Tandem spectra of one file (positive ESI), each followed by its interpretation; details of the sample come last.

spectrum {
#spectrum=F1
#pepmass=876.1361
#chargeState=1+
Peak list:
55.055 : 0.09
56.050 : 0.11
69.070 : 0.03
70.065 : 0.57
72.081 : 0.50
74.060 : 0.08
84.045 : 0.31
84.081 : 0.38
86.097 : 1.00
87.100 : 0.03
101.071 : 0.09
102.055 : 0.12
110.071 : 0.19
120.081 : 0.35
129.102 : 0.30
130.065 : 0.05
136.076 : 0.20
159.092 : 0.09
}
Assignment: By mass alone: 159.092 C10H11N2+, 136.076 C8H10NO+, 130.065 C9H8N+, 129.102 C6H13N2O+, 120.081 C8H10N+, 110.071 C5H8N3+, 102.055 C4H8NO2+, 101.071 C4H9N2O+, 86.097 C5H12N+, 84.081 C5H10N+, 84.045 C4H6NO+, 74.060 C3H8NO+, 72.081 C4H10N+, 70.065 C4H8N+, 56.050 C3H6N+, 55.055 C4H7+. Commonly read as 136.076 (tyrosine immonium), 120.081 (phenylalanine immonium), 110.071 (histidine immonium), though other structures fit. RT = 294 s

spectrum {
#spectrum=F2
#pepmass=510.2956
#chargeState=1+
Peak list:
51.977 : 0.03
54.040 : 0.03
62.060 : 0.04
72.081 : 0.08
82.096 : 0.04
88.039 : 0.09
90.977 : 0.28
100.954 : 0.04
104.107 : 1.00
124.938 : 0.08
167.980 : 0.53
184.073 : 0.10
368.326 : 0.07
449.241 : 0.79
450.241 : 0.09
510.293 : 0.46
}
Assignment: By mass alone: 104.107 C5H14NO+, 88.039 C3H6NO2+, 72.081 C4H10N+. Commonly read as 104.107 (choline), though other structures fit. RT = 421 s

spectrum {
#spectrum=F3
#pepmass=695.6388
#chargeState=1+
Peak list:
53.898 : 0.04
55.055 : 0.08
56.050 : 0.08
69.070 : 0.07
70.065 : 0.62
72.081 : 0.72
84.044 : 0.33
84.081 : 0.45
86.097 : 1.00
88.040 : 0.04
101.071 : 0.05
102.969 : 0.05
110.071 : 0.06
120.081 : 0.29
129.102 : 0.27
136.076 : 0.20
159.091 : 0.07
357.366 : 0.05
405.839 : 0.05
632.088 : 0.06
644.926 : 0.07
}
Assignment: By mass alone: 136.076 C8H10NO+, 129.102 C6H13N2O+, 120.081 C8H10N+, 110.071 C5H8N3+, 86.097 C5H12N+, 84.081 C5H10N+, 84.044 C4H6NO+, 72.081 C4H10N+, 70.065 C4H8N+, 69.070 C5H9+, 56.050 C3H6N+, 55.055 C4H7+. Commonly read as 136.076 (tyrosine immonium), 120.081 (phenylalanine immonium), 86.097 (leucine or isoleucine immonium), though other structures fit. RT = 278 s

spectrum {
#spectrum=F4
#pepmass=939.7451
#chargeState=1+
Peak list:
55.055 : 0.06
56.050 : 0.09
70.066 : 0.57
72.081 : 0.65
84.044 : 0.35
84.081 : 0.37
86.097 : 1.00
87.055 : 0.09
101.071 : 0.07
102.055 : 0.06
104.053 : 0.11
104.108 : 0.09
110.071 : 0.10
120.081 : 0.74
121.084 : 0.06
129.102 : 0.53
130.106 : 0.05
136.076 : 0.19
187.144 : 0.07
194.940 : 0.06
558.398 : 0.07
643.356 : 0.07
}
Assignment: By mass alone: 136.076 C8H10NO+, 120.081 C8H10N+, 110.071 C5H8N3+, 104.108 C5H14NO+, 102.055 C4H8NO2+, 101.071 C4H9N2O+, 87.055 C3H7N2O+, 86.097 C5H12N+, 84.081 C5H10N+, 84.044 C4H6NO+, 72.081 C4H10N+, 70.066 C4H8N+, 56.050 C3H6N+, 55.055 C4H7+. Commonly read as 136.076 (tyrosine immonium), 120.081 (phenylalanine immonium), 86.097 (leucine or isoleucine immonium), though other structures fit. RT = 345 s

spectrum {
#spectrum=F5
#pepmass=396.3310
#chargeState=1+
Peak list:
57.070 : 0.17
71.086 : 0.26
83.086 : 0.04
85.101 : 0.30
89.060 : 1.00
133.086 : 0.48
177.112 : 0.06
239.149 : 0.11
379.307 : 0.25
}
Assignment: [M+NH4]+ of C20H42O6; a weak lead is 2-[2-[2-[2-(2-decoxyethoxy)ethoxy]ethoxy]ethoxy]ethanol, CCCCCCCCCCOCCOCCOCCOCCOCCO or something close to it. Class: Organooxygen compounds. Confidence 0.52. RT = 379 s.
Candidates for C20H42O6 [M+NH4]+, with the chance of each: 2-[2-[2-[2-(2-decoxyethoxy)ethoxy]ethoxy]ethoxy]ethanol, CCCCCCCCCCOCCOCCOCCOCCOCCO 0.52; CCCCC(C)CCCCOCCOCCOCCOCCOCCO 0.06; CCCCCCC(C)CCOCCOCCOCCOCCOCCO 0.05; CC(C)CCCCCCCOCCOCCOCCOCCOCCO 0.04; CCCCCC(C)CCCOCCOCCOCCOCCOCCO 0.04; not listed 0.29
Annotated peaks: 57.070 C4H9+; 71.086 C5H11+; 85.101 C6H13+; 89.060 C4H9O2+; 133.086 C6H13O3+; 177.112 C8H17O4+; 239.149 C10H23O6+; 379.307 C20H43O6+ loss of NH3

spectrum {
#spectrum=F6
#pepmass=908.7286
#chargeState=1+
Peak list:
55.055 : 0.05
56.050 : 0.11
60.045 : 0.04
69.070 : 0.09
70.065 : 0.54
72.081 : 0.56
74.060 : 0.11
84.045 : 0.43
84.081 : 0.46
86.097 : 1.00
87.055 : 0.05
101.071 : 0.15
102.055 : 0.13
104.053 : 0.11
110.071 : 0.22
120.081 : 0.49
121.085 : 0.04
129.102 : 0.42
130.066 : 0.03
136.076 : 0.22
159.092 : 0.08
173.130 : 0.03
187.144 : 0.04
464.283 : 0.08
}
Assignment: By mass alone: 159.092 C10H11N2+, 136.076 C8H10NO+, 129.102 C6H13N2O+, 120.081 C8H10N+, 110.071 C5H8N3+, 102.055 C4H8NO2+, 101.071 C4H9N2O+, 86.097 C5H12N+, 84.081 C5H10N+, 84.045 C4H6NO+, 74.060 C3H8NO+, 72.081 C4H10N+, 70.065 C4H8N+, 69.070 C5H9+, 56.050 C3H6N+. Commonly read as 136.076 (tyrosine immonium), 120.081 (phenylalanine immonium), 110.071 (histidine immonium), though other structures fit. RT = 301 s
